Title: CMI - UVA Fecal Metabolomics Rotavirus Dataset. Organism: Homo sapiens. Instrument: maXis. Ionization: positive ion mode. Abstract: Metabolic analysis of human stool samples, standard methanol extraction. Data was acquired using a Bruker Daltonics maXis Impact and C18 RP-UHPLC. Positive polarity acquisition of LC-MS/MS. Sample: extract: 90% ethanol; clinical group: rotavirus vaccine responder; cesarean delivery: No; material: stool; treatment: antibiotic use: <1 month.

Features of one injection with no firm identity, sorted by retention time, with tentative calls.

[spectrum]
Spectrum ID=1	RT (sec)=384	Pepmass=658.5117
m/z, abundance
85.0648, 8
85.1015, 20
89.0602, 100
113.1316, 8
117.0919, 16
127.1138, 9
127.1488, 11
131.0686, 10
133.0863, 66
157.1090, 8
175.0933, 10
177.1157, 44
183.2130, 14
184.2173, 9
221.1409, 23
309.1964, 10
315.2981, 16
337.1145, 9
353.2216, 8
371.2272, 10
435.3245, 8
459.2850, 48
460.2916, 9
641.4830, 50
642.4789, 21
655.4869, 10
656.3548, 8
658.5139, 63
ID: Best ion formula, uncertain: C33H72NO11+. Class: Organooxygen compounds.
Annotated peaks: 658.5139: precursor; 642.4789: C32H68NO11+ (loss of CH4); 641.4830: C33H69O11+ (loss of NH3); 371.2272: C16H35O9+; 309.1964: C17H27NO4+•; 221.1409: C13H19NO2+•; 177.1157: C11H15NO+•; 133.0863: C6H13O3+; 127.1488: C9H19+; 117.0919: C6H13O2+; 89.0602: C4H9O2+; 85.1015: C6H13+; 85.0648: C5H9O+

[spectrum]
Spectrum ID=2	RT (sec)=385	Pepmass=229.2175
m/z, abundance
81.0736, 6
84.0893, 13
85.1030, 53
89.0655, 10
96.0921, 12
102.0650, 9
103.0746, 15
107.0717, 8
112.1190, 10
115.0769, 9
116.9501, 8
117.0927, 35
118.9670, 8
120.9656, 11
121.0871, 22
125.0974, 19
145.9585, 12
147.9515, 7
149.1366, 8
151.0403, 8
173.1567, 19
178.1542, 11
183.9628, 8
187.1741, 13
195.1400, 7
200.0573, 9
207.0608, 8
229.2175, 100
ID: Composition C14H29O2+; not identified further. A better scan would help confirm this. Much of the strong signal is not assigned to this ion.

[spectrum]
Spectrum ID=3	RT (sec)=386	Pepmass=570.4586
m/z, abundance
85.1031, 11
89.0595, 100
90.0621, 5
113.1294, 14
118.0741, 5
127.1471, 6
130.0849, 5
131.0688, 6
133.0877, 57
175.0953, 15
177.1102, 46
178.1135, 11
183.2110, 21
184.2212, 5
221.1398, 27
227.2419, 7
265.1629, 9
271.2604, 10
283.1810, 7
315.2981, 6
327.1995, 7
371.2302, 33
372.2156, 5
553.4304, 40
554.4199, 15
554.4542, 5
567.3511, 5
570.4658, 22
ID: C29H64NO9+; most likely C29H60O9 as [M+NH4]+. No structure assigned. Class: Organooxygen compounds. A better scan would help confirm this.
Candidates for C29H60O9 [M+NH4]+, with the chance of each: CCCCCCCCCCCCCOCCOCCOCCOCCOCCOCCOCCOCCO: 0.27; CC(C)CCCCCCCCCCOCCOCCOCCOCCOCCOCCOCCOCCO: 0.06; not listed: 0.67
Annotated peaks: 570.4658: precursor; 553.4304: C29H61O9+ (loss of NH3); 371.2302: C16H35O9+ (loss of C13H29N); 221.1398: C10H21O5+; 183.2110: C13H27+; 89.0595: C4H9O2+

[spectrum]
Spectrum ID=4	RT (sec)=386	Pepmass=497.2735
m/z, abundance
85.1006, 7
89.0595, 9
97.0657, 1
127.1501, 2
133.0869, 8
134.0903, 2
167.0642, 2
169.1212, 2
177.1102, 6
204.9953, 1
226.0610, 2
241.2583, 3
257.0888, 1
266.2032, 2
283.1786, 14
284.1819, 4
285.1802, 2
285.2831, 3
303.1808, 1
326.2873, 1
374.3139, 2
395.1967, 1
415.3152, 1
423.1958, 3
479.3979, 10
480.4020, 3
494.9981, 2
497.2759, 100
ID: Composition C24H42NaO9+; not identified further. This ion alone may not settle the call.

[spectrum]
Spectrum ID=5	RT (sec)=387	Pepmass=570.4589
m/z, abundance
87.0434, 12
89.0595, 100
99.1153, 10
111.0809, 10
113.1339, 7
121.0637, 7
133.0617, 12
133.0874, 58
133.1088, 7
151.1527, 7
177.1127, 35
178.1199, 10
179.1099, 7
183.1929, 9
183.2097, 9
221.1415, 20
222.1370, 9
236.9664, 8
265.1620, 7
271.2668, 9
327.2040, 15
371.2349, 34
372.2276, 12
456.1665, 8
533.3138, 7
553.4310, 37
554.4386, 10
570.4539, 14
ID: Best ion formula, uncertain: C29H64NO9+. Class: Organooxygen compounds.
Annotated peaks: 570.4539: precursor; 553.4310: C29H61O9+ (loss of NH3); 327.2040: C14H31O8+; 221.1415: C13H19NO2+•; 177.1127: C8H17O4+; 133.0874: C6H13O3+; 113.1339: C8H17+; 111.0809: C7H11O+; 89.0595: C4H9O2+; 87.0434: C4H7O2+

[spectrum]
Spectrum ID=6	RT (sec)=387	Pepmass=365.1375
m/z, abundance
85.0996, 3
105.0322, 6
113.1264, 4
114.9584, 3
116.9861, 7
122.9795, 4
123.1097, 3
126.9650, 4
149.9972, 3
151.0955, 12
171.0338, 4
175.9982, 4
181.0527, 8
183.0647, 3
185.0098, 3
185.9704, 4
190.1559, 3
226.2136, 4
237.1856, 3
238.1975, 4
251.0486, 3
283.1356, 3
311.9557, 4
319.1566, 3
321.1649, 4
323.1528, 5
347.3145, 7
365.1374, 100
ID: Best ion formula, uncertain: C20H22NaO5+. A better scan would help confirm this.

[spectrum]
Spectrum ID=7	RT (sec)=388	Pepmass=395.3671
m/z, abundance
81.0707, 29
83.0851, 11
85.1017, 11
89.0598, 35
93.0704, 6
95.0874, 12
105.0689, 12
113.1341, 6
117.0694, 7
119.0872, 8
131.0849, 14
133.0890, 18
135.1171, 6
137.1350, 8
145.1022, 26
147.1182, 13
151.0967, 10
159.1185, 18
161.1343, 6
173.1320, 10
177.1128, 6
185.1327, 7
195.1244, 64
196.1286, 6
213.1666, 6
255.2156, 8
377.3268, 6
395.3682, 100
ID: Best ion formula, uncertain: C29H47+. A better scan would help confirm this.

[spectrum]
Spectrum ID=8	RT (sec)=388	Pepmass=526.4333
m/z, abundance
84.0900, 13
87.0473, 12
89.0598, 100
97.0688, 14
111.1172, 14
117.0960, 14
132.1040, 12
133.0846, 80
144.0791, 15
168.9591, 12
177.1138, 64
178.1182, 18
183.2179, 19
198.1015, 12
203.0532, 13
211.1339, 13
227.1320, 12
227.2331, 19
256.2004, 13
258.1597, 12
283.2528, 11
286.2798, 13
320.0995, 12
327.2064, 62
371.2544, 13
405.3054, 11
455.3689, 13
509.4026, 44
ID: Best ion formula, uncertain: C27H60NO8+.

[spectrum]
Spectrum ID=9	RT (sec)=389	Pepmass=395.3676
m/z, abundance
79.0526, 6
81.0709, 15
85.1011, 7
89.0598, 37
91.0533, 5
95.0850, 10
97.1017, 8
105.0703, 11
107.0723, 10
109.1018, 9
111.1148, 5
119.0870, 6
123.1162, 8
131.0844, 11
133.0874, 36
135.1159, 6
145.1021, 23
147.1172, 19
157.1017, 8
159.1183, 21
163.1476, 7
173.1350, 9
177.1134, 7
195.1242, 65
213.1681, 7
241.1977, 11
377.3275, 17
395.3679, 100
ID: Best ion formula, uncertain: C29H47+. A better scan would help confirm this.

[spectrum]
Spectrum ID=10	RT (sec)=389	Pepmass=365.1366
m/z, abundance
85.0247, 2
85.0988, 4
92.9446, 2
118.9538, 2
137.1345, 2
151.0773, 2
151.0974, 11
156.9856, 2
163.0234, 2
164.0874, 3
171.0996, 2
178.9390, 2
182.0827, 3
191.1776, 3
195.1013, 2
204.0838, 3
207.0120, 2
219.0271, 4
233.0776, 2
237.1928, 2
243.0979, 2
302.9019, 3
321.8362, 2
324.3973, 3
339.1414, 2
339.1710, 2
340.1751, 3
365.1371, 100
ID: Best ion formula, uncertain: C20H22NaO5+. A better scan would help confirm this.

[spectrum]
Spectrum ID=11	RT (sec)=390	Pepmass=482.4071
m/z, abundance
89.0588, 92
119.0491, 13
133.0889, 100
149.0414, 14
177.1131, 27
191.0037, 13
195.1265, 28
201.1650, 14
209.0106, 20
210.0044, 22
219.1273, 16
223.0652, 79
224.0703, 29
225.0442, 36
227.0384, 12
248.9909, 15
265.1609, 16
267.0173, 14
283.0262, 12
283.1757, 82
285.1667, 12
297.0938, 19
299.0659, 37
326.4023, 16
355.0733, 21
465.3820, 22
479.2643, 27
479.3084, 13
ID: Composition C25H56NO7+; not identified further. A better scan would help confirm this.

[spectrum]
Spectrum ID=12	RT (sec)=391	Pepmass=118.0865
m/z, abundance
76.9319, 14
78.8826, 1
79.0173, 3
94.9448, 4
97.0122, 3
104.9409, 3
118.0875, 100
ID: Best ion formula, uncertain: C5H12NO2+. A better scan would help confirm this.

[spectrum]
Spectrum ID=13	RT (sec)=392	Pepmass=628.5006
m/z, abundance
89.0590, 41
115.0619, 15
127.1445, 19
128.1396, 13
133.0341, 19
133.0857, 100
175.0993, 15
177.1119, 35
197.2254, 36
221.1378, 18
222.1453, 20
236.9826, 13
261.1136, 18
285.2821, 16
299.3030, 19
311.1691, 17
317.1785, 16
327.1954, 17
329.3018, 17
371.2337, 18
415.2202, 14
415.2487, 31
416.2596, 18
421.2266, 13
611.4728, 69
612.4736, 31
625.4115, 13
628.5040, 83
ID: Best ion formula, uncertain: C32H70NO10+.

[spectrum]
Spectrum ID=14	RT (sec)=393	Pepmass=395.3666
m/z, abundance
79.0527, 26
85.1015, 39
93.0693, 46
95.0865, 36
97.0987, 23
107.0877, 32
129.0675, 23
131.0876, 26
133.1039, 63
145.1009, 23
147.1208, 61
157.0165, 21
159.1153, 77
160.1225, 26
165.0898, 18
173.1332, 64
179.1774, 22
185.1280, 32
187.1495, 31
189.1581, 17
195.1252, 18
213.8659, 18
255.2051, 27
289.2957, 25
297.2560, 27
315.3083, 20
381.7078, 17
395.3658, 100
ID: Composition C29H47+; not identified further. A better scan would help confirm this. Much of the strong signal is not assigned to this ion.

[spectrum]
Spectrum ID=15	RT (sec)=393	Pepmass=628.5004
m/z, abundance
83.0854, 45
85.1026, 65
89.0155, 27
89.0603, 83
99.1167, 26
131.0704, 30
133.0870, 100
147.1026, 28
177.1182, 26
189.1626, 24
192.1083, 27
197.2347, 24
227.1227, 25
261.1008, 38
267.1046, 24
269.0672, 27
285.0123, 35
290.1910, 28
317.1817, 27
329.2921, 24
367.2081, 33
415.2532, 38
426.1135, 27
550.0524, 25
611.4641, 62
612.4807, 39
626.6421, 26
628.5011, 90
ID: Best ion formula, uncertain: C32H70NO10+.
